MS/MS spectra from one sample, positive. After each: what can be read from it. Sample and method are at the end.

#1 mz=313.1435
+++ [>40%]:
91.0538 [C7H7+] 143.1521 149.0231 [C8H5O3+]
++ [10-40%]:
143.1183 205.0860 [C12H13O3+] 313.1422 [precursor]
+ [<10%]:
121.0296 239.0668
Result: [M+H]+ of C19H20O4; probably Benzyl butyl phthalate, CCCCOC(=O)c1ccccc1C(=O)OCc1ccccc1 or a near isomer. Likely class: Benzene and substituted derivatives. This scan alone may not settle the call. (p = 0.73). tR 5.0 min.
Ranked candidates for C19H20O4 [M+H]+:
- 0.35 Benzyl butyl phthalate, CCCCOC(=O)c1ccccc1C(=O)OCc1ccccc1
- 0.06 1-O-butyl 2-O-(3-methylphenyl) benzene-1,2-dicarboxylate, CCCCOC(=O)c1ccccc1C(=O)Oc1cccc(C)c1
- 0.03 1-O-butyl 2-O-(2-methylphenyl) benzene-1,2-dicarboxylate, CCCCOC(=O)c1ccccc1C(=O)Oc1ccccc1C
- 0.56 none of these

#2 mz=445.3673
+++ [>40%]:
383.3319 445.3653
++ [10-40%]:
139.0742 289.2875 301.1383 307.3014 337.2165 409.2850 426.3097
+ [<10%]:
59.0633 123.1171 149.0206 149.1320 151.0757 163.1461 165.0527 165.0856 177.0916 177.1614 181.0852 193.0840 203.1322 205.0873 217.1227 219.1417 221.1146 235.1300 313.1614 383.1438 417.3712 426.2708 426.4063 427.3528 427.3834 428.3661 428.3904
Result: Ion formula probably C29H49O3+. tR 5.0 min.

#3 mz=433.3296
+++ [>40%]:
149.0224 [C8H5O3+] 433.3315 [precursor]
++ [10-40%]:
71.0865 85.1016 [C6H13+]
+ [<10%]:
57.0720 127.1475 [C9H19+] 141.1630 [C10H21+] 167.0339 [C8H7O4+] 275.1637 [C17H23O3+] 289.1816 293.1733 [C17H25O4+] 307.1887 [C18H27O4+] 416.2132
Result: Likely formula C27H44O4 ([M+H]+, ion C27H45O4+). Likely class: Benzene and substituted derivatives. (p = 1.00). tR 5.1 min.
Ranked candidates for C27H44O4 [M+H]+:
- 0.30 2-O-decyl 1-O-nonyl benzene-1,2-dicarboxylate, CCCCCCCCCCOC(=O)c1ccccc1C(=O)OCCCCCCCCC
- 0.03 CC(C)CCCCCCCOC(=O)c1ccccc1C(=O)OCCCCCCC(C)C
- 0.03 CC(CCCOC(=O)c1ccccc1C(=O)OCCC(C)CC(C)(C)C)CC(C)(C)C (in silico)
- 0.64 none of these

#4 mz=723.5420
+++ [>40%]:
664.4675 [C36H68NNaO6P+ (C3H9N lost)] 723.5403 [precursor]
++ [10-40%]:
540.4742
+ [<10%]:
184.0730 701.5605
Result: Likely formula C39H77N2O6P ([M+Na]+, ion C39H77N2NaO6P+). (p = 0.83). tR 5.2 min.

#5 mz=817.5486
+++ [>40%]:
704.5269 [C45H70NO5+] 800.5282 817.5485 [precursor]
++ [10-40%]:
219.1737 [C15H23O+] 564.3447 [C33H46N3O5+] 617.4490 [C36H61N2O6+] 632.3316 [C36H46N3O7+] 688.3895 738.4970 [C47H66N2O5+•] 741.4452 782.5066 [C48H68N3O6+ (H2O + NH3 lost)]
+ [<10%]:
217.1588 [C15H21O+] 346.1754 [C18H24N3O4+] 689.5643 [C45H73N2O3+] 744.4603 [C44H62N3O7+ (C4H11N lost)]
Result: Ion formula probably C48H73N4O7+. Likely class: Benzene and substituted derivatives. This scan alone may not settle the call. (p = 0.73). tR 5.3 min.

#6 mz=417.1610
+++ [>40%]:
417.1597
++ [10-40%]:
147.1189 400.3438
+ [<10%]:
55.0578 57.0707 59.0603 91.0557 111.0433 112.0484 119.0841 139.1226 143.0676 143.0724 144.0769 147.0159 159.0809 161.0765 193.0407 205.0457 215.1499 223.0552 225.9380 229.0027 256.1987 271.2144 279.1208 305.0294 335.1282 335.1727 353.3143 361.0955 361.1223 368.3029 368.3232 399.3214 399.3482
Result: Low-mass fragments fit 139.1226 C8H15N2+, 59.0603 C2H7N2+, 57.0707 C4H9+. No formula scored well. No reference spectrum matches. tR 5.3 min.

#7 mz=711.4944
+++ [>40%]:
528.4756 [C35H62NO2+] 652.4690 [C41H64O6+•]
++ [10-40%]:
701.5621
+ [<10%]:
59.0626 708.4292 709.2643
Result: Ion formula probably C42H67N2O7+. This ion alone may not settle the call. (p = 0.53). tR 5.4 min.

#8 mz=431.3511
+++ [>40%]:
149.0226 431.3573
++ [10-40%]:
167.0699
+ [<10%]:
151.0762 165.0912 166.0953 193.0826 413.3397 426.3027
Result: Ranked ion formulas (unconfirmed): C28H47O3+ (score 0.91, explains 49%). Assuming C28H47O3+: peaks explained: 413.3397 C28H45O2+, 167.0699 C9H11O3+, 165.0912 C10H13O2+, 149.0226 C8H5O3+. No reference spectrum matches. tR 5.4 min.

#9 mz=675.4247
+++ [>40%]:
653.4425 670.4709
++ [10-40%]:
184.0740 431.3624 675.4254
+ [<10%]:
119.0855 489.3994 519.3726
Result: Ion formula probably C40H60NaO7+. This ion alone may not settle the call. Some main peaks are unassigned, so the spectrum may be mixed. tR 5.4 min.

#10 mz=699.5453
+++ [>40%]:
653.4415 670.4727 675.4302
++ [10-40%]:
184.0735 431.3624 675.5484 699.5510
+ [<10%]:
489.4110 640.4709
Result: Ion formula probably C37H77N2NaO6P+. This ion alone may not settle the call. Some main peaks are unassigned, so the spectrum may be mixed. tR 5.4 min.

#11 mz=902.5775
+++ [>40%]:
625.5208 780.5532 [C44H79NO8P+] 826.5432 [C41H81NO13P+ (C6H4 lost)]
++ [10-40%]:
413.2646 [C19H42O7P+] 414.2682 [C18H40NO9+] 808.5911 [C46H82NO10+ (CH3O3P lost)] 860.6444 902.5735 [precursor]
+ [<10%]:
643.4757 [C36H67O9+] 767.4673 [C38H72O13P+] 860.6105 885.5284 885.5651
Result: Ion formula probably C47H85NO13P+. (p = 0.74). tR 5.4 min.

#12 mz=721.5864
+++ [>40%]:
184.0732 [C5H15NO4P+] 469.3665 [C24H54O6P+] 721.5877 [precursor]
+ [<10%]:
505.4074
Result: Ion formula probably C39H82N2O7P+. (p = 0.60). tR 5.4 min.

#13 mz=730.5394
+++ [>40%]:
730.5396 [precursor]
++ [10-40%]:
184.0733 [C5H15NO4P+] 721.5894
+ [<10%]:
469.3671
Result: Likely formula C40H76NO8P ([M+H]+, ion C40H77NO8P+). Likely class: Glycerophospholipids. (p = 0.88). tR 5.4 min.

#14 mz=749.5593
+++ [>40%]:
730.5416 749.5585 [precursor]
++ [10-40%]:
184.0726 301.1410 566.4916 689.5588 690.4846 [C38H70NNaO6P+ (C3H9N lost)] 742.5432 747.6020
+ [<10%]:
469.3656 691.5703 747.5225
Result: Likely the lipid SM 36:3;O2 (C41H79N2O6P, [M+Na]+). (p = 0.89). tR 5.4 min.

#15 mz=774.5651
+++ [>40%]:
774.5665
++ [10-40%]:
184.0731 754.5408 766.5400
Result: Ion formula probably C42H81NO9P+. tR 5.4 min.

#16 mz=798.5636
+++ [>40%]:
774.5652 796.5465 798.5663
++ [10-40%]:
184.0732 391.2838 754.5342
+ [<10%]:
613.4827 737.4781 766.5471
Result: Ion formula probably C44H81NO9P+. This scan alone may not settle the call. tR 5.4 min.

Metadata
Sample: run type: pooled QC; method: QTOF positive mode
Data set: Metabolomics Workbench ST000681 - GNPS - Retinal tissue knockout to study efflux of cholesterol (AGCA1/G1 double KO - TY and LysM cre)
Tags: Metabolomics Workbench, ST000681, MS analysis
MassIVE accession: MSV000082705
